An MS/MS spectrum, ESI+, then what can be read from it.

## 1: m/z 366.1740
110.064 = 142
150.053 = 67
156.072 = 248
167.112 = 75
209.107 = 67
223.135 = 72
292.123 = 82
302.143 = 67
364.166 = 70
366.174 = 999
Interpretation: Likely formula C16H25N5O6 ([M+H-H2O]+, ion C16H24N5O5+). This scan alone may not settle the call. Elutes at 0.5 min.
Fragment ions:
150.053 C8H8NO2+
167.112 C4H15N4O3+ loss of C12H9NO2
209.107 C14H13N2+ loss of C2H11N3O5
302.143 C11H20N5O5+ loss of C5H4
366.174 C16H24N5O5+ precursor
Structure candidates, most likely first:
0.30 CC(C)C(NC(=O)C(N)CCC(=O)O)C(=O)NC(Cc1cnc[nH]1)C(=O)O as [M+H-H2O]+
0.05 CC(C)C(NC(=O)C1CCC(=O)N1)C(=O)NC(Cc1cnc[nH]1)C(=O)O as [M+H]+ (in silico)
0.65 other

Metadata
Source: Homo sapiens
Instrument: maXis
Clinical group: healthy
Material: skin
Project: DrugMetabolism
Accession: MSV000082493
